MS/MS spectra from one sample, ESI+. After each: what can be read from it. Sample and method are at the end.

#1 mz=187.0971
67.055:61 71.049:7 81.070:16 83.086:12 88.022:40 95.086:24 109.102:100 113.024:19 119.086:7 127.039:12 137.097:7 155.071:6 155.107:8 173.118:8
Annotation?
C9H15O4+; most likely C9H14O4 as [M+H]+. No structure assigned. Elutes at 15.4 min.
Peaks:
  67.055 C5H7+ loss of C4H8O4
  71.049 C4H7O+ loss of C5H8O3
  81.070 C6H9+ loss of C3H6O4
  83.086 C6H11+ loss of C3H4O4
  95.086 C7H11+ loss of C2H4O4
  109.102 C8H13+ loss of CH2O4
  113.024 C5H5O3+ loss of C4H10O
  127.039 C6H7O3+ loss of C3H8O
  155.071 C8H11O3+ loss of CH4O

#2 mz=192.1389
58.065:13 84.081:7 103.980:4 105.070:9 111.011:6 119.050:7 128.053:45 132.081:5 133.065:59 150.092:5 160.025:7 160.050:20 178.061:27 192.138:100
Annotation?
The ion is C12H18NO+. Elutes at 15.5 min.

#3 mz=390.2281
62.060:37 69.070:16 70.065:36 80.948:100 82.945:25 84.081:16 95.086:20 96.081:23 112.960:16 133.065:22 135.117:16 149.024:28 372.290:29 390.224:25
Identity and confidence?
Best ion formula, uncertain: C22H32NO5+. A better scan would help confirm this. Elutes at 15.5 min.
Peaks:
  62.060 C2H8NO+
  69.070 C5H9+
  70.065 C4H8N+
  84.081 C5H10N+
  95.086 C7H11+
  96.081 C6H10N+
  133.065 C9H9O+
  135.117 C10H15+
  149.024 C8H5O3+

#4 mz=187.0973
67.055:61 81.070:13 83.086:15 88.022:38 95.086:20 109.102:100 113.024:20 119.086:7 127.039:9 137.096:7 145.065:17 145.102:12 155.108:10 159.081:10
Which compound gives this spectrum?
C9H15O4+; most likely C9H14O4 as [M+H]+. No structure assigned. Elutes at 15.6 min.
Peaks:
  67.055 C5H7+ loss of C4H8O4
  81.070 C6H9+ loss of C3H6O4
  83.086 C6H11+ loss of C3H4O4
  95.086 C7H11+ loss of C2H4O4
  109.102 C8H13+ loss of CH2O4
  113.024 C5H5O3+ loss of C4H10O
  127.039 C6H7O3+ loss of C3H8O

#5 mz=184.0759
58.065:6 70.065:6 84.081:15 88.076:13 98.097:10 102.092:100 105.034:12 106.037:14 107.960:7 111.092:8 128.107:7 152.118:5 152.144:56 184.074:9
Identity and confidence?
Low-mass fragments fit 111.092 C6H11N2+, 88.076 C4H10NO+, 58.065 C3H8N+. Elutes at 15.6 min.

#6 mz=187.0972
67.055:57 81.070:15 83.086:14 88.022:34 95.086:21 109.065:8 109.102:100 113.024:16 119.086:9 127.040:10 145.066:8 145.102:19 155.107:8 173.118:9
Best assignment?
C9H15O4+; most likely C9H14O4 as [M+H]+. No structure assigned. Elutes at 15.6 min.
Peaks:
  67.055 C5H7+ loss of C4H8O4
  81.070 C6H9+ loss of C3H6O4
  83.086 C6H11+ loss of C3H4O4
  95.086 C7H11+ loss of C2H4O4
  109.065 C7H9O+ loss of C2H6O3
  109.102 C8H13+ loss of CH2O4
  113.024 C5H5O3+ loss of C4H10O
  127.040 C6H7O3+ loss of C3H8O

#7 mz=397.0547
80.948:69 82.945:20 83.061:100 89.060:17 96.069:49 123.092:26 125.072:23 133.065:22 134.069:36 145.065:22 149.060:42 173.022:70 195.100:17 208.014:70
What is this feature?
Likely Fluopyram, O=C(NCCc1ncc(C(F)(F)F)cc1Cl)c1ccccc1C(F)(F)F (C16H11ClF6N2O, [M+H]+). Elutes at 15.6 min.
Ranked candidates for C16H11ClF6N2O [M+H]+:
  Fluopyram, O=C(NCCc1ncc(C(F)(F)F)cc1Cl)c1ccccc1C(F)(F)F (70%)
  not listed (30%)
Peaks:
  83.061 C4H7N2+
  125.072 C6H9N2O+
  133.065 C9H9O+
  145.065 C10H9O+
  173.022 C8H4F3O+ (piece *C(=O)c1ccccc1C(F)(F)F)
  208.014 C8H6ClF3N+ (piece *CCc1ncc(C(F)(F)F)cc1Cl)

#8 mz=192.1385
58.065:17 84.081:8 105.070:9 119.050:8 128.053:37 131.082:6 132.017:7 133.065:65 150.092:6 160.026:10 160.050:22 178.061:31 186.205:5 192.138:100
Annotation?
The ion is C12H18NO+. Elutes at 15.6 min.

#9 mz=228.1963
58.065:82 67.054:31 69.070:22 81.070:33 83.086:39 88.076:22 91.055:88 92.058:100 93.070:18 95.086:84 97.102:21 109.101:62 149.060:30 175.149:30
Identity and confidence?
The ion is C13H26NO2+. Elutes at 15.7 min.
Peaks:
  67.054 C5H7+ loss of C8H19NO2
  69.070 C5H9+ loss of C8H17NO2
  81.070 C6H9+ loss of C7H17NO2
  83.086 C6H11+ loss of C7H15NO2
  91.055 C7H7+ loss of C6H19NO2
  93.070 C7H9+ loss of C6H17NO2
  95.086 C7H11+ loss of C6H15NO2
  97.102 C7H13+ loss of C6H13NO2
  109.101 C8H13+ loss of C5H13NO2
  175.149 C13H19+ loss of 2 H2O + NH3

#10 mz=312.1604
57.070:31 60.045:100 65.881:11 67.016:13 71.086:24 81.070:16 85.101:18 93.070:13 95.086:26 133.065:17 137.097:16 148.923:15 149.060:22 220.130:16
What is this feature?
Best ion formula, uncertain: C19H22NO3+. Elutes at 15.7 min.
Peaks:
  57.070 C4H9+
  60.045 C2H6NO+
  71.086 C5H11+
  81.070 C6H9+
  85.101 C6H13+
  93.070 C7H9+
  95.086 C7H11+
  133.065 C9H9O+ loss of C10H13NO2
  137.097 C9H13O+ loss of C10H9NO2
  149.060 C9H9O2+ loss of C10H13NO

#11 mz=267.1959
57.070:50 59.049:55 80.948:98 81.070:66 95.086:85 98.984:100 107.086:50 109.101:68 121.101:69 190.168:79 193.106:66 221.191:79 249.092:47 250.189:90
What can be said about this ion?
Best ion formula, uncertain: C16H27O3+. Elutes at 15.7 min.
Ranked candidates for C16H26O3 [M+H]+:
  COC(=O)C=C(C)CCC=C(C)CCC1OC1(C)C (31%)
  CC(=O)OCC1C(=O)CCC2C(C)(C)CCCC12C (4%)
  CC(=O)OC1CC2C(C)(C)CCCC2(C)C2OC12C (3%)
  not listed (62%)
Peaks:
  57.070 C4H9+
  59.049 C3H7O+
  81.070 C6H9+ loss of C10H18O3
  95.086 C7H11+ loss of C9H16O3
  107.086 C8H11+ loss of C8H16O3
  109.101 C8H13+ loss of C8H14O3
  121.101 C9H13+ loss of C7H14O3
  221.191 C15H25O+ loss of CH2O2

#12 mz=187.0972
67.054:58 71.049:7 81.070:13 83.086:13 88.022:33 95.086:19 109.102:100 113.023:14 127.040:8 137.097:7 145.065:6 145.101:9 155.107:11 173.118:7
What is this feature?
C9H15O4+; most likely C9H14O4 as [M+H]+. No structure assigned. Elutes at 15.7 min.
Peaks:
  67.054 C5H7+ loss of C4H8O4
  71.049 C4H7O+ loss of C5H8O3
  81.070 C6H9+ loss of C3H6O4
  83.086 C6H11+ loss of C3H4O4
  95.086 C7H11+ loss of C2H4O4
  109.102 C8H13+ loss of CH2O4
  113.023 C5H5O3+ loss of C4H10O
  127.040 C6H7O3+ loss of C3H8O

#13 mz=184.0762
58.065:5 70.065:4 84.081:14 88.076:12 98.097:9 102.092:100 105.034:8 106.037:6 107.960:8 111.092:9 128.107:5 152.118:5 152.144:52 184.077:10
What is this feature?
Low-mass fragments fit 111.092 C6H11N2+, 88.076 C4H10NO+. Elutes at 15.7 min.

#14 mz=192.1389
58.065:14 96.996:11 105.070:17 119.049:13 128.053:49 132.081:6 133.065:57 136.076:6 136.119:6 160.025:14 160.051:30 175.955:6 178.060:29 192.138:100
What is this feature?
The ion is C12H18NO+. Elutes at 15.7 min.

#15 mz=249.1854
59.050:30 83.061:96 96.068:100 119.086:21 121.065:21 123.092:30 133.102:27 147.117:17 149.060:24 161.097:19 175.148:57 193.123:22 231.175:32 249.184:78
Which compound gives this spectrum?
The ion is C16H25O2+. A better scan would help confirm this. Elutes at 15.8 min.
Peaks:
  59.050 C3H7O+ loss of C13H18O
  119.086 C9H11+ loss of C7H14O2
  121.065 C8H9O+ loss of C8H16O
  133.102 C10H13+ loss of C6H12O2
  147.117 C11H15+ loss of C5H10O2
  149.060 C9H9O2+ loss of C7H16
  161.097 C11H13O+ loss of C5H12O
  175.148 C13H19+ loss of C3H6O2
  193.123 C12H17O2+ loss of C4H8
  231.175 C16H23O+ loss of H2O
  249.184 C16H25O2+ precursor

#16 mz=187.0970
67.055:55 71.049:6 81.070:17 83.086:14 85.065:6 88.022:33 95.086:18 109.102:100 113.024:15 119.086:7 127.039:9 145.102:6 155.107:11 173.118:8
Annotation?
C9H15O4+; most likely C9H14O4 as [M+H]+. No structure assigned. Elutes at 15.8 min.
Peaks:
  67.055 C5H7+ loss of C4H8O4
  71.049 C4H7O+ loss of C5H8O3
  81.070 C6H9+ loss of C3H6O4
  83.086 C6H11+ loss of C3H4O4
  85.065 C5H9O+ loss of C4H6O3
  95.086 C7H11+ loss of C2H4O4
  109.102 C8H13+ loss of CH2O4
  113.024 C5H5O3+ loss of C4H10O
  127.039 C6H7O3+ loss of C3H8O

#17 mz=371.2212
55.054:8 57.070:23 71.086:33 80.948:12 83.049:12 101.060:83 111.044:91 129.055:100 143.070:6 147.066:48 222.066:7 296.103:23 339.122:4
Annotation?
Low-mass fragments fit 147.066 C6H11O4+, 143.070 C7H11O3+, 129.055 C6H9O3+, 111.044 C6H7O2+, 101.060 C5H9O2+, 83.049 C5H7O+, 71.086 C5H11+, 57.070 C4H9+, 55.054 C4H7+. Ranked ion formulas (unconfirmed): C16H36O7P+ (score 0.09, explains 81%). Elutes at 15.8 min.

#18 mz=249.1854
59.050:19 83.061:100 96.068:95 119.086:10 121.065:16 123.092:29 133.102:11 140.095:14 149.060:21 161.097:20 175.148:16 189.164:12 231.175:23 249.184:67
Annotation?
The ion is C16H25O2+. A better scan would help confirm this. Elutes at 15.8 min.

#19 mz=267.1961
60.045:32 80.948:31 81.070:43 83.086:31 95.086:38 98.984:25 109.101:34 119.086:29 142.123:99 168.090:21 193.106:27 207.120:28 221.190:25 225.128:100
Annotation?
The ion is C16H27O3+. A better scan would help confirm this. Elutes at 15.8 min.

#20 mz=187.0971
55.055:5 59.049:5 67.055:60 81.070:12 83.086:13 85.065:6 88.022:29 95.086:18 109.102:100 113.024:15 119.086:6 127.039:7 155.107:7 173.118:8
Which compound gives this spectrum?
C9H15O4+; most likely C9H14O4 as [M+H]+. No structure assigned. Elutes at 15.9 min.
Peaks:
  55.055 C4H7+ loss of C5H8O4
  59.049 C3H7O+ loss of C6H8O3
  67.055 C5H7+ loss of C4H8O4
  81.070 C6H9+ loss of C3H6O4
  83.086 C6H11+ loss of C3H4O4
  85.065 C5H9O+ loss of C4H6O3
  95.086 C7H11+ loss of C2H4O4
  109.102 C8H13+ loss of CH2O4
  113.024 C5H5O3+ loss of C4H10O
  127.039 C6H7O3+ loss of C3H8O

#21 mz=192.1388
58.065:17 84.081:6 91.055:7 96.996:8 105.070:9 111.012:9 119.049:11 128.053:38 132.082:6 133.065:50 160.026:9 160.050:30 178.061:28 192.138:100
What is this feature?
The ion is C12H18NO+. Elutes at 15.9 min.

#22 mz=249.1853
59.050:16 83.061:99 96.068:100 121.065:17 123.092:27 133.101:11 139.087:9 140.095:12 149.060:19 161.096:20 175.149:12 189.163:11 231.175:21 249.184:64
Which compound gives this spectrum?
The ion is C16H25O2+. A better scan would help confirm this. Elutes at 15.9 min.

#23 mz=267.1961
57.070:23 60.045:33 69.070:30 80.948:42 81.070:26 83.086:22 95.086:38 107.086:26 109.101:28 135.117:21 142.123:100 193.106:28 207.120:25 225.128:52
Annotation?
C16H27O3+; most likely C16H26O3 as [M+H]+. No structure assigned. A better scan would help confirm this. Elutes at 15.9 min.
Peaks:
  57.070 C4H9+
  69.070 C5H9+ loss of C11H18O3
  81.070 C6H9+ loss of C10H18O3
  83.086 C6H11+ loss of C10H16O3
  95.086 C7H11+ loss of C9H16O3
  107.086 C8H11+ loss of C8H16O3
  109.101 C8H13+ loss of C8H14O3
  135.117 C10H15+ loss of C6H12O3

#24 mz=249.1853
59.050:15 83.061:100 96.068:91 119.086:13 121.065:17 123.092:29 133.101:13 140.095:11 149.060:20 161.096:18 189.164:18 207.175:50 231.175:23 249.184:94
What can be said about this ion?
The ion is C16H25O2+. A better scan would help confirm this. Elutes at 15.9 min.

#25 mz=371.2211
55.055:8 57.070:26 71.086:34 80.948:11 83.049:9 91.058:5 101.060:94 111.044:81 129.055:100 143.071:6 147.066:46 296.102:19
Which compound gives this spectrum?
Low-mass fragments fit 147.066 C6H11O4+, 143.071 C7H11O3+, 129.055 C6H9O3+, 111.044 C6H7O2+, 101.060 C5H9O2+, 83.049 C5H7O+, 71.086 C5H11+, 57.070 C4H9+, 55.055 C4H7+. Ranked ion formulas (unconfirmed): C16H36O7P+ (score 0.10, explains 79%). Elutes at 16.0 min.

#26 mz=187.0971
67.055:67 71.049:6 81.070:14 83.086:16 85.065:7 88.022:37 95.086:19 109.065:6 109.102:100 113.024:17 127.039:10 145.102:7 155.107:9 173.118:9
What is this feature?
C9H15O4+; most likely C9H14O4 as [M+H]+. No structure assigned. Elutes at 16.0 min.
Peaks:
  67.055 C5H7+ loss of C4H8O4
  71.049 C4H7O+ loss of C5H8O3
  81.070 C6H9+ loss of C3H6O4
  83.086 C6H11+ loss of C3H4O4
  85.065 C5H9O+ loss of C4H6O3
  95.086 C7H11+ loss of C2H4O4
  109.065 C7H9O+ loss of C2H6O3
  109.102 C8H13+ loss of CH2O4
  113.024 C5H5O3+ loss of C4H10O
  127.039 C6H7O3+ loss of C3H8O

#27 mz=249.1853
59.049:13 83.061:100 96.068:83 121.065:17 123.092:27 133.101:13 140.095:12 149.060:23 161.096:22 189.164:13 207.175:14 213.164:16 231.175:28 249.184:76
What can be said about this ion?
The ion is C16H25O2+. A better scan would help confirm this. Elutes at 16.0 min.

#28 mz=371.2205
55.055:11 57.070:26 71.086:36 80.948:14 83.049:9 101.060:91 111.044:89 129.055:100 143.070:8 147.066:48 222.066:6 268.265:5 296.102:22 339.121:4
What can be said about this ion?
Ranked ion formulas (unconfirmed): C16H36O7P+ (score 0.60, explains 76%); C21H32NaO4+ (score 0.13, explains 76%). Top candidate: [M+H]+ of C16H35O7P. Under C16H36O7P+: peaks explained: 147.066 C6H11O4+, 143.070 C7H11O3+, 129.055 C6H9O3+, 111.044 C6H7O2+, 101.060 C5H9O2+, 83.049 C5H7O+, 71.086 C5H11+, 57.070 C4H9+, 55.055 C4H7+. Elutes at 16.0 min.

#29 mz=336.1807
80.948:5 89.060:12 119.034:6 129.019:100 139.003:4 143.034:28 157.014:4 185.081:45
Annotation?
Low-mass fragments fit 143.034 C6H7O4+, 129.019 C5H5O4+, 119.034 C4H7O4+, 89.060 C4H9O2+. Ranked ion formulas (unconfirmed): C18H26NO5+ (score 0.43, explains 83%). Elutes at 16.0 min.

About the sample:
Instrument: Q Exactive
Study design: Swiss wastewater treatment plant effluent samples were measured by LC-HRMS/MS for retrospective non-target analysis in regulatory water monitoring. Samples come from many plants collected in two different weeks.
Preparation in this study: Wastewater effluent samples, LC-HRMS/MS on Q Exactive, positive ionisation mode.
Method: positive mode LC-MS/MS Q Exactive
Material: wastewater effluent
Data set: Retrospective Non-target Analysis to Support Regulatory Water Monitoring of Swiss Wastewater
